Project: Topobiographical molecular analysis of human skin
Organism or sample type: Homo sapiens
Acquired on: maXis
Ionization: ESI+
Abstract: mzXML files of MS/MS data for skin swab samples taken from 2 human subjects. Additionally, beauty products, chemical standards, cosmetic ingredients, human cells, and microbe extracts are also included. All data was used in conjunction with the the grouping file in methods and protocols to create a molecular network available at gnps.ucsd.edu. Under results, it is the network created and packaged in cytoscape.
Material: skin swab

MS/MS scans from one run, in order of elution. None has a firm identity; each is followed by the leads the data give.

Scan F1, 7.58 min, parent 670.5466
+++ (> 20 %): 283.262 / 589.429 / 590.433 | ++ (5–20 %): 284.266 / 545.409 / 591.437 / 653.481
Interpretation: Best ion formula, uncertain: C35H76NO10+. Some main peaks are unassigned, so the spectrum may be mixed.

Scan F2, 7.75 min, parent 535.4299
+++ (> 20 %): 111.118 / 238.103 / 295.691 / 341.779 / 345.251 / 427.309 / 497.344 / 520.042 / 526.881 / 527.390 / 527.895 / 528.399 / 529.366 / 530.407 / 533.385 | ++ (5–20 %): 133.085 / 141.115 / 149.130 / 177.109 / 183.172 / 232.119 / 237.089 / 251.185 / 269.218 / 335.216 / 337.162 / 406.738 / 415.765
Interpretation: Best ion formula, uncertain: C28H59N2O7+. Another ion of the same compound would help confirm this.

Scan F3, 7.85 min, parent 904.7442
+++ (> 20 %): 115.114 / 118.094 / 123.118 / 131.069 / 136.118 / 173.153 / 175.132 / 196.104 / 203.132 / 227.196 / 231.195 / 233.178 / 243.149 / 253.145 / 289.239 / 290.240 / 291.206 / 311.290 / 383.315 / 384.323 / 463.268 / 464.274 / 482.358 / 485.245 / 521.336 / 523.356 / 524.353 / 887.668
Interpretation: Best ion formula, uncertain: C58H98NO6+.
Assigned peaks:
m/z 123.118 C9H15+
m/z 131.069 C6H11O3+
m/z 173.153 C10H21O2+
m/z 175.132 C9H19O3+
m/z 231.195 C13H27O3+
m/z 291.206 C22H27+
m/z 311.290 C20H39O2+
m/z 383.315 C23H43O4+
m/z 384.323 C26H42NO+
m/z 482.358 C31H48NO3+

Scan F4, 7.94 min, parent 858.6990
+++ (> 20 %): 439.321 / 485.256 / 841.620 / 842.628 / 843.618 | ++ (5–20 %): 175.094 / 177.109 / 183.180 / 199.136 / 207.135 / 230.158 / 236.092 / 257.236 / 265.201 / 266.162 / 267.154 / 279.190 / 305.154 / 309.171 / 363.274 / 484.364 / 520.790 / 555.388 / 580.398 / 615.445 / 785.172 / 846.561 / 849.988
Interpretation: Best ion formula, uncertain: C56H92NO5+. Another ion of the same compound would help confirm this.

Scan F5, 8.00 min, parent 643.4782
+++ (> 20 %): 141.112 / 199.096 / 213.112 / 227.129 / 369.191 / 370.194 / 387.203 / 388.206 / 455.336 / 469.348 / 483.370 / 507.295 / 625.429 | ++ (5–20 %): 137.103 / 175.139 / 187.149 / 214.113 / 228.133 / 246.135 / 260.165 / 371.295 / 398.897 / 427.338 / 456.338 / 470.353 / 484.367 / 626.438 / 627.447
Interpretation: Best ion formula, uncertain: C34H68NaO9+. Another ion of the same compound would help confirm this.

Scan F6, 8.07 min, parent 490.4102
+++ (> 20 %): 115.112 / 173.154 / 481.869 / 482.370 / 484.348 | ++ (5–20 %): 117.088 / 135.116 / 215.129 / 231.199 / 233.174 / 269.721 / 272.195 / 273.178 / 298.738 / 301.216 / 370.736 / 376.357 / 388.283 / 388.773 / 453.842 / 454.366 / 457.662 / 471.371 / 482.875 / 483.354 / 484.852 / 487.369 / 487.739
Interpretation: Best ion formula, uncertain: C27H56NO6+. This scan alone may not settle the call. Some main peaks are unassigned, so the spectrum may be mixed.

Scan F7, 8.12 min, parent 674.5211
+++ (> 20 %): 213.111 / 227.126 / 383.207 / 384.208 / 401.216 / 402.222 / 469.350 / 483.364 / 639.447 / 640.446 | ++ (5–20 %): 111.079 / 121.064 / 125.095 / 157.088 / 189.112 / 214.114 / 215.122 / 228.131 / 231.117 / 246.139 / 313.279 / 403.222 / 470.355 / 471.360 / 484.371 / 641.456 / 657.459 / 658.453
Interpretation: Ion C37H72NO9+, likely [M+NH4]+ of C37H68O9; structure open. Some main peaks are unassigned, so the spectrum may be mixed.

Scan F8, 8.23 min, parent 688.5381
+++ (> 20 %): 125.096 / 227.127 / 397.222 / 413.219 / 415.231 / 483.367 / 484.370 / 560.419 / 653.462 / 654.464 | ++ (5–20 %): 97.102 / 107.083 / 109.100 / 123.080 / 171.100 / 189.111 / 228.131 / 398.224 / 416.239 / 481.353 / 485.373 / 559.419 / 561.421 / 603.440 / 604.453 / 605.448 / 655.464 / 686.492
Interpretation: Best ion formula, uncertain: C38H74NO9+.
Assigned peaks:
m/z 97.102 C7H13+
m/z 107.083 C8H11+
m/z 109.100 C8H13+
m/z 123.080 C8H11O+
m/z 125.096 C8H13O+
m/z 171.100 C9H15O3+
m/z 189.111 C9H17O4+
m/z 227.127 C12H19O4+
m/z 483.367 C28H51O6+
m/z 559.419 C31H59O8+
m/z 560.419 C30H58NO8+
m/z 603.440 C33H63O9+
m/z 604.453 C36H62NO6+

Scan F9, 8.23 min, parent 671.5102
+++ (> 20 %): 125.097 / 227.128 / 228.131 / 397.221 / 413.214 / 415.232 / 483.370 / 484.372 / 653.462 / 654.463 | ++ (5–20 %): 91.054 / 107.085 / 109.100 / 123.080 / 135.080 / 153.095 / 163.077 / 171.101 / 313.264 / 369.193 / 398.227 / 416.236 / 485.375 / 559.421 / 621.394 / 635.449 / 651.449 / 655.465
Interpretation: Best ion formula, uncertain: C38H71O9+.

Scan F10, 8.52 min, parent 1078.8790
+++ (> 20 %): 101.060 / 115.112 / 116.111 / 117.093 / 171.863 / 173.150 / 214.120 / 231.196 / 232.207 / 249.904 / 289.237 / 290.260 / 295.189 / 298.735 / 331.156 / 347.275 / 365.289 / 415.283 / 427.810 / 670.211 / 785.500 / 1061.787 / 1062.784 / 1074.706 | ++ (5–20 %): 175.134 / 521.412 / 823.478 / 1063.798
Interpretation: Best ion formula, uncertain: C71H116NO6+.

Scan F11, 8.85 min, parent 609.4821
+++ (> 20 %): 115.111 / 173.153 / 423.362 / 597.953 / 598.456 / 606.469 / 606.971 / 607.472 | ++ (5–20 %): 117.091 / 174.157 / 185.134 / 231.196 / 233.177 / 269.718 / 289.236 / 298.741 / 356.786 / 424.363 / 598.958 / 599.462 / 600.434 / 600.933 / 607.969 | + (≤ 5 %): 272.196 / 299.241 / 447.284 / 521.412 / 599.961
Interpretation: Best ion formula, uncertain: C35H65N2O6+. Another ion of the same compound would help confirm this.

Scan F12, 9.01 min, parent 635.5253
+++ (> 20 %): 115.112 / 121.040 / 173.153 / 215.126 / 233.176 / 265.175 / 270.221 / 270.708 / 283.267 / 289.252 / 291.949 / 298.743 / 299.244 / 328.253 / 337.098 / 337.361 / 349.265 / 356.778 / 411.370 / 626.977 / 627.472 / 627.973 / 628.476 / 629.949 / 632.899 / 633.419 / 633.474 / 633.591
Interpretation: Best ion formula, uncertain: C39H71O6+. This scan alone may not settle the call.

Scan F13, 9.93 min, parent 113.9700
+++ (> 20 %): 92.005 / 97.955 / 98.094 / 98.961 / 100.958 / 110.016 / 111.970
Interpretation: Reads as inorganic or metal-containing ion. This scan alone may not settle the call.

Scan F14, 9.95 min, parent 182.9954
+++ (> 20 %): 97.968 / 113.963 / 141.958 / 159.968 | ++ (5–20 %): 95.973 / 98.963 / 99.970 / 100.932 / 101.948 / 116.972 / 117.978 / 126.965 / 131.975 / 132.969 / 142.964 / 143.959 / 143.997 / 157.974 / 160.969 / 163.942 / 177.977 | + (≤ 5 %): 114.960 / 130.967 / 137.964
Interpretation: Reads as inorganic or metal-containing ion.
